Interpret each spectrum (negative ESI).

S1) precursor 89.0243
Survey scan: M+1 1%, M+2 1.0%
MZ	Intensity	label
59.0133	64	C2H3O2-
60.9926	46	CHO3-
67.9975	4
89.0243	100	C3H5O3- precursor
Interpretation: Likely formula C3H6O3 ([M-H]-, ion C3H5O3-). (p = 0.77). RT = 36.2 min.
Ranked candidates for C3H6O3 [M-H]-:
  Methoxyacetic acid, COCC(=O)O, p=26%
  2-(hydroxymethyl)oxiran-2-ol, OCC1(O)CO1, p=9%
  oxetane-2,3-diol, OC1COC1O, p=7%
  other, p=58%

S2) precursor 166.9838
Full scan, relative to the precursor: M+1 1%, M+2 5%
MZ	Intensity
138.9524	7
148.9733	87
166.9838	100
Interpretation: Reads as iron adduct ion (FeC3H11O2S-). (p = 0.82). RT = 36.1 min

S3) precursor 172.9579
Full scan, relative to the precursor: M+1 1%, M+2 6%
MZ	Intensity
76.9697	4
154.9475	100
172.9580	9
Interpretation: Reads as inorganic or metal-containing ion. (p = 0.80). RT = 36.0 min

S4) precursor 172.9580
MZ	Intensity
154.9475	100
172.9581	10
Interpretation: Reads as inorganic or metal-containing ion. (p = 0.80). RT = 36.1 min

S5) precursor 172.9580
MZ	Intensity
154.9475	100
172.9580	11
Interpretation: Reads as inorganic or metal-containing ion. (p = 0.80). RT = 35.9 min

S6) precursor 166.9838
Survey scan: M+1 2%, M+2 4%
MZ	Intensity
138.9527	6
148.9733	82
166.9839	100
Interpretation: Reads as iron adduct ion (FeC3H11O2S-). (p = 0.82). RT = 35.7 min

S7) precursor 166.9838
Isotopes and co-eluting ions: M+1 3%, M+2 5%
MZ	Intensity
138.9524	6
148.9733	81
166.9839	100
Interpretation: Reads as iron adduct ion (FeC3H11O2S-). A better scan would help confirm this. (p = 0.80). RT = 36.2 min

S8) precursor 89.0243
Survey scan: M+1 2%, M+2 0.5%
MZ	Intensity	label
51.9408	2
59.0133	52	C2H3O2-
60.9926	25	CHO3-
89.0243	100	C3H5O3- precursor
Interpretation: Likely formula C3H6O3 ([M-H]-, ion C3H5O3-). (p = 0.74). RT = 35.7 min.
Ranked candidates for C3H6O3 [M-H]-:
  2-methyloxirane-2,3-diol, CC1(O)OC1O, p=13%
  Methoxyacetic acid, COCC(=O)O, p=9%
  oxetane-2,2-diol, OC1(O)CCO1, p=8%
  2-(hydroxymethyl)oxiran-2-ol, OCC1(O)CO1, p=7%
  other, p=63%

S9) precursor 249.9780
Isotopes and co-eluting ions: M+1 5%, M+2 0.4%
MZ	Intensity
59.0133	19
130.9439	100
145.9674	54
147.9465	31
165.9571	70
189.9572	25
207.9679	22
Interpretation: Reads as inorganic or metal-containing ion. (p = 0.80). RT = 36.3 min

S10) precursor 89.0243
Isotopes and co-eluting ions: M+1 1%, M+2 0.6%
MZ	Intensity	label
59.0133	53	C2H3O2-
60.9926	36	CHO3-
64.9679	2
89.0243	100	C3H5O3- precursor
Interpretation: Tentative composition C3H5O3-. (p = 0.73). RT = 36.0 min.
Ranked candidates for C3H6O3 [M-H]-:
  Methoxyacetic acid, COCC(=O)O, p=4%
  oxetane-2,2-diol, OC1(O)CCO1, p=4%
  2-methyloxirane-2,3-diol, CC1(O)OC1O, p=3%
  other, p=89%

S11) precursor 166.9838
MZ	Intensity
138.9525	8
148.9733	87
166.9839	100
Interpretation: Reads as inorganic or metal-containing ion. A better scan would help confirm this. (p = 0.78). RT = 35.8 min

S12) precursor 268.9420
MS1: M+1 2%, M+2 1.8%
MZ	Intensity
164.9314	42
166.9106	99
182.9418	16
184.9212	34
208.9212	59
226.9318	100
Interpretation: Reads as inorganic or metal-containing ion. (p = 0.80). RT = 35.8 min

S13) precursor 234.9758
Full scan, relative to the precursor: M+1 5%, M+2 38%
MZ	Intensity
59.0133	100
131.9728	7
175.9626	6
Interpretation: Tentative formulas, best first: C6H4ClN2O6-, score 0.17. Small ions: 59.0133 C2H3O2-. RT = 36.3 min

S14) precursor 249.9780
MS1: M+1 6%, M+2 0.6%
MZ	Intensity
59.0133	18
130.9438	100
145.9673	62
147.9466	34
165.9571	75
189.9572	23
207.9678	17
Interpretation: Reads as inorganic or metal-containing ion. (p = 0.80). RT = 35.9 min

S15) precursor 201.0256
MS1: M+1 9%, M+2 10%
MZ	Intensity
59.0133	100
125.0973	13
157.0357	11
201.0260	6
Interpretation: Mass differences fit CO2 to 157.0357. RT = 36.1 min

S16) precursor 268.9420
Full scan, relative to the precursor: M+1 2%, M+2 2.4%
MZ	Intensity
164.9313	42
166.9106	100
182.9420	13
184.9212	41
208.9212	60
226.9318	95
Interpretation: Reads as inorganic or metal-containing ion. (p = 0.80). RT = 35.7 min

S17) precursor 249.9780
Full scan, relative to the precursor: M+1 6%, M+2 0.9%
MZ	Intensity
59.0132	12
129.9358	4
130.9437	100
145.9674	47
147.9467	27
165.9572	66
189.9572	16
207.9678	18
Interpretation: Reads as inorganic or metal-containing ion. (p = 0.80). RT = 35.7 min

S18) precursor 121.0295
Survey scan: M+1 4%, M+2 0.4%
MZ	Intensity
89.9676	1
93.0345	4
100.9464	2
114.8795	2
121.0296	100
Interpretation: Likely formula C7H6O2 ([M-H]-, ion C7H5O2-). RT = 36.0 min

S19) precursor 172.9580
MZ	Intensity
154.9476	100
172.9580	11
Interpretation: Reads as inorganic or metal-containing ion. (p = 0.80). RT = 35.7 min

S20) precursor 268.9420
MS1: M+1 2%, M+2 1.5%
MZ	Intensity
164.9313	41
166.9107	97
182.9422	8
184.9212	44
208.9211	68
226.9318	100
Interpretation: Reads as inorganic or metal-containing ion. (p = 0.80). RT = 36.3 min

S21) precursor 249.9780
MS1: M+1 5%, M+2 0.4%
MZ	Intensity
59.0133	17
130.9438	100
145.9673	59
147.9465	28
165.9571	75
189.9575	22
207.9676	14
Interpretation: Reads as inorganic or metal-containing ion. (p = 0.80). RT = 36.0 min

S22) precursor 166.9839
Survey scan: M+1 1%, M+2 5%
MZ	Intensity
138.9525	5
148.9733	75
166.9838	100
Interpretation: Reads as inorganic or metal-containing ion. (p = 0.80). RT = 36.0 min

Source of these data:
Source: Mus musculus
Mass spectrometer: Thermo Exactive Plus Orbitrap
Preparation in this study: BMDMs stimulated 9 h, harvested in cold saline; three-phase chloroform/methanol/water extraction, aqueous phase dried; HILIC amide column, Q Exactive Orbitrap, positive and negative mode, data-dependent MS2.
This injection: method: HILIC, negative mode; material: bone marrow-derived macrophages; time: 9 h; treatment: medium control (no LPS, complete medium); genotype: wild type
Title: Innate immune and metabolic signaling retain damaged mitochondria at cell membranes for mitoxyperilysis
